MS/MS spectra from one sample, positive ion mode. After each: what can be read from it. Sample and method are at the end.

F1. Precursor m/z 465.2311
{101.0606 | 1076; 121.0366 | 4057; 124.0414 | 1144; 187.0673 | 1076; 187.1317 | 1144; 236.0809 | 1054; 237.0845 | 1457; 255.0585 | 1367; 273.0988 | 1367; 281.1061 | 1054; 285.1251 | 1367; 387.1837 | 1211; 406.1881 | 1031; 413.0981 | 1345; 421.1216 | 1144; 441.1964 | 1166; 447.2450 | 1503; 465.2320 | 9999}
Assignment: Losses from the precursor: C6H6 to 387.1837. Low-mass fragments fit 101.0606 C5H9O2+. Retention 173 s.

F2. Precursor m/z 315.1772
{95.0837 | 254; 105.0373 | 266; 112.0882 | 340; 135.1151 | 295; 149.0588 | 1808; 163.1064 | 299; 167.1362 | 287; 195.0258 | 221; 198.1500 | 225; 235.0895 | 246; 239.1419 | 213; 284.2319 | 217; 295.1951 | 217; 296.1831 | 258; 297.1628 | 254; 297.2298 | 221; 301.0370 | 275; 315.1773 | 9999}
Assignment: Losses from the precursor: C6H12O6 to 135.1151. Low-mass fragments fit 163.1064 C6H15N2O3+. Retention 232 s.

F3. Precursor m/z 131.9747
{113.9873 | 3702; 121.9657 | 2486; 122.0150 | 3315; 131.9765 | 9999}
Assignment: Reads as inorganic or metal-containing ion. A better scan would help confirm this. (p = 0.56). Retention 263 s.

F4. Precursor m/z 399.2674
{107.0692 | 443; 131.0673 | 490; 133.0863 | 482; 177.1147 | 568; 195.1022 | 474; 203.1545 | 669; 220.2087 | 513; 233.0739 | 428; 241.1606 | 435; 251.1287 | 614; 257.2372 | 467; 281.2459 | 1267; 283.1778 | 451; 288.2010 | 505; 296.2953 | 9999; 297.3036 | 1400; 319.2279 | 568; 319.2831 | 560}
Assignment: Best ion formula, uncertain: C20H40NaO6+. Another ion of the same compound would help confirm this. Much of the strong signal is not assigned to this ion. Retention 356 s.

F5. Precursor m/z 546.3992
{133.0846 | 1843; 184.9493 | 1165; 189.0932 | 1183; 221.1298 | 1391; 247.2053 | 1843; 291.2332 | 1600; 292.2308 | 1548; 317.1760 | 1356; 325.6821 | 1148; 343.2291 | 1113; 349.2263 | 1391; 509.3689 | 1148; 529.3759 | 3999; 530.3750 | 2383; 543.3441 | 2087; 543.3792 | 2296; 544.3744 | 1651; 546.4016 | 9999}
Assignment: Best ion formula, uncertain: C29H56NO8+. Retention 391 s.

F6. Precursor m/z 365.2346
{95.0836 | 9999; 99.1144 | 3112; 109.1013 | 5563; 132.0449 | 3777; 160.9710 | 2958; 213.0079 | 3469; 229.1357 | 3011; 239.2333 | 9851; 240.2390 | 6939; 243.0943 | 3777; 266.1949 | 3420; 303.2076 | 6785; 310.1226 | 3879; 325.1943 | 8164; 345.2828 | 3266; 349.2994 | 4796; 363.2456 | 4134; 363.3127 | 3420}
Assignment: Low-mass fragments fit 109.1013 C8H13+. Retention 406 s.

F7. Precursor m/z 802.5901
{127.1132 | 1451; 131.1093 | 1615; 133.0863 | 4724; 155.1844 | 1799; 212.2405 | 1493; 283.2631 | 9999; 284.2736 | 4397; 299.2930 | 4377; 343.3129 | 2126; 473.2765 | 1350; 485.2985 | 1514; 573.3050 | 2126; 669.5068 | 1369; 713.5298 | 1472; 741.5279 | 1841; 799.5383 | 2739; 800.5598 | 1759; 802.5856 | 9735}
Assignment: Ion formula C40H84NO14+; adduct and structure open. A better scan would help confirm this. Retention 454 s.

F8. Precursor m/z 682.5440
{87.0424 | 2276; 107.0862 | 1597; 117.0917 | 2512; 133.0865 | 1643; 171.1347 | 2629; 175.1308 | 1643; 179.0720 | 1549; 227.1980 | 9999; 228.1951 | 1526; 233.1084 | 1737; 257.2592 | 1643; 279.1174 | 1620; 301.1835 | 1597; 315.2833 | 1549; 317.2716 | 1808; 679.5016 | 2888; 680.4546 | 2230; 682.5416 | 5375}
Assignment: Low-mass fragments fit 117.0917 C6H13O2+, 107.0862 C8H11+. Retention 517 s.

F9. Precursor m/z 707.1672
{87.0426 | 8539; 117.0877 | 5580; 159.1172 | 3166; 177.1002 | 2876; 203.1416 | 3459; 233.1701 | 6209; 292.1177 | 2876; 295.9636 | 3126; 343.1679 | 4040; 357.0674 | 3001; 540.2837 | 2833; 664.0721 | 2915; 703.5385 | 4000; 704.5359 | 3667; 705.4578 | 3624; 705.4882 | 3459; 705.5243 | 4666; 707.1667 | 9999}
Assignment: Low-mass fragments fit 159.1172 C12H15+, 87.0426 C4H7O2+. Retention 525 s.

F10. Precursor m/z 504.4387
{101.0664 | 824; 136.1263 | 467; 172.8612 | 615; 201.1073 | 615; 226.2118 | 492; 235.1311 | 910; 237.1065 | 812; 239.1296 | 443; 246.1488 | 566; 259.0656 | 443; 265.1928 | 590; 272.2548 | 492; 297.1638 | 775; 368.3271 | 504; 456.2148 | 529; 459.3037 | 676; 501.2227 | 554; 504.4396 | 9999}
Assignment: Ion formula C30H59NNaO3+; adduct and structure open. Another ion of the same compound would help confirm this. Retention 585 s.

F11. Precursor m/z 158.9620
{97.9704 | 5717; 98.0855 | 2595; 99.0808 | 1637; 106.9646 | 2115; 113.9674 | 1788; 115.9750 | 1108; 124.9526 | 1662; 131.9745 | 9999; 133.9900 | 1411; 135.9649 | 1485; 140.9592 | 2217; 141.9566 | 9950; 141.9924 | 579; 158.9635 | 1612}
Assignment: Reads as inorganic or metal-containing ion. A better scan would help confirm this. (p = 0.73). Retention 597 s.

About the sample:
Species: Homo sapiens
Instrument: maXis
Preparation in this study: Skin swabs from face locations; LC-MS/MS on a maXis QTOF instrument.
Run details: time: end of washout, week 4; treatment: no cleanser (washout, water only); material: facial skin swab
Data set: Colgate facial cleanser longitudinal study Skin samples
Tags: Facial cleanser, skin, temporal
